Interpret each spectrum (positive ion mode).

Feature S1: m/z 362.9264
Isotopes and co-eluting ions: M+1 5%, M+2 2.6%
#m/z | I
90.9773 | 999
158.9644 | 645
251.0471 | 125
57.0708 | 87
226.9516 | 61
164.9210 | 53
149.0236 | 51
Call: Probably not a sample metabolite as such: salt cluster ion, C5H5O10Na6+. RT 299 s. Collision energy 27.5.

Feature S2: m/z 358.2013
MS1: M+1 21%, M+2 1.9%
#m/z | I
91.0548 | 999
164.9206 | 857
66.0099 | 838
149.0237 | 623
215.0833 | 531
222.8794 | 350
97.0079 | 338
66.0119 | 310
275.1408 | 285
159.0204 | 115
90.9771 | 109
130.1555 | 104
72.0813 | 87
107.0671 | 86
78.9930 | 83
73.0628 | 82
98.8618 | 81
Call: Best ion formula, uncertain: C21H28NO4+. The call may need more than this one scan. RT 301 s. Collision energy 27.5.

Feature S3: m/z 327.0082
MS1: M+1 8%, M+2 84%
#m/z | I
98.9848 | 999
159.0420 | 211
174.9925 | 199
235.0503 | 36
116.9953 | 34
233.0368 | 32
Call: Best ion formula, uncertain: C9H19Cl3O4P+. RT 299 s. Collision energy 27.5.

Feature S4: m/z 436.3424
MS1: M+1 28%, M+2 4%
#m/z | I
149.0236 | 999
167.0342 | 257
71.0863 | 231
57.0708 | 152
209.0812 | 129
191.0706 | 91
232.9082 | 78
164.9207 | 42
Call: C26H46NO4+; most likely C26H42O4 as [M+NH4]+. No structure assigned. Likely class: Benzene and substituted derivatives. RT 298 s. Collision energy 27.5.
Ranked candidates for C26H42O4 [M+NH4]+: Dinonyl phthalate, CCCCCCCCCOC(=O)c1ccccc1C(=O)OCCCCCCCCC, p=11% | Octyl decyl phthalate, CCCCCCCCCCOC(=O)c1ccccc1C(=O)OCCCCCCCC, p=5% | 1-O-heptyl 2-O-undecyl benzene-1,2-dicarboxylate, CCCCCCCCCCCOC(=O)c1ccccc1C(=O)OCCCCCCC, p=4% | bis(2-ethylheptyl) benzene-1,2-dicarboxylate, CCCCCC(CC)COC(=O)c1ccccc1C(=O)OCC(CC)CCCCC, p=3% | none of these, p=77%
Fragment ions: 209.0812 = C11H13O4+ | 191.0706 = C11H11O3+ | 167.0342 = C8H7O4+ | 149.0236 = C8H5O3+ | 71.0863 = C5H11+ | 57.0708 = C4H9+

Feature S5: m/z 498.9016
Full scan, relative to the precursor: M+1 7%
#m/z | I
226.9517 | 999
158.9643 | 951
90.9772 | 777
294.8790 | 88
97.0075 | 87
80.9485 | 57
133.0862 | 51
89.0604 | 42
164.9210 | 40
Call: Probably not a sample metabolite as such: salt cluster ion, C7H3O10F6Na6+. RT 299 s. Collision energy 27.5.

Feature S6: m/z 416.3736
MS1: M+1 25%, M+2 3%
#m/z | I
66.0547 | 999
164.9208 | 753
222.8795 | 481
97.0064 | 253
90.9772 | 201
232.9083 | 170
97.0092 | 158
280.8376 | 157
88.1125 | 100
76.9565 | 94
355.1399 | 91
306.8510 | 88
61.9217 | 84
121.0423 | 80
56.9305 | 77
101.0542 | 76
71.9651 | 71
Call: Best ion formula, uncertain: C24H50NO4+. This scan alone may not settle the call. Much of the strong signal is not assigned to this ion. RT 301 s. Collision energy 27.5.

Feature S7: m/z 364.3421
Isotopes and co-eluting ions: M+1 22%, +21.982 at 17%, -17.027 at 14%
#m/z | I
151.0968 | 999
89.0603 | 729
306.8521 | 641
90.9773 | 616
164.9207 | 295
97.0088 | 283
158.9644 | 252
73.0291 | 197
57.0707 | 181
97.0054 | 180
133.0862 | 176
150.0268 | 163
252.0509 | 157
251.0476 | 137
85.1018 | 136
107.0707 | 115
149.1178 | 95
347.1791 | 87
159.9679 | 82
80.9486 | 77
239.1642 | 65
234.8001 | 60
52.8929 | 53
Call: [M+NH4]+ of C20H42O4; a weak lead is 2-[2-(2-tetradecoxyethoxy)ethoxy]ethanol, CCCCCCCCCCCCCCOCCOCCOCCO or something close to it. Much of the strong signal is not assigned to this ion. RT 300 s. Collision energy 27.5.

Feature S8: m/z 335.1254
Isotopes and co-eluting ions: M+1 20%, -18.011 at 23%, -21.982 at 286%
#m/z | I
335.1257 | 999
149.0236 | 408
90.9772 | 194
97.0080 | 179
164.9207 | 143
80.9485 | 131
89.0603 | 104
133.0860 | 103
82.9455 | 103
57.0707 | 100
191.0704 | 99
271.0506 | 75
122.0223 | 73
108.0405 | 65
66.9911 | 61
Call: The ion is C19H20NaO4+. Another ion of the same compound would help confirm this. RT 299 s. Collision energy 27.5.

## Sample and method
Source: Homo sapiens
MS platform: Thermo Q Exactive Orbitrap
Study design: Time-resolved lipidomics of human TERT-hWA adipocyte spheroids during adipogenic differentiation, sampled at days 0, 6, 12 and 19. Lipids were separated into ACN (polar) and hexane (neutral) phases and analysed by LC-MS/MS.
Run details: time: day 6; treatment: adipogenic differentiation cocktail; strain: TERT-hWA; material: Adipocyte spheroids; method: ACN phase; reversed phase C18; positive mode; extract: ACN phase
Dataset: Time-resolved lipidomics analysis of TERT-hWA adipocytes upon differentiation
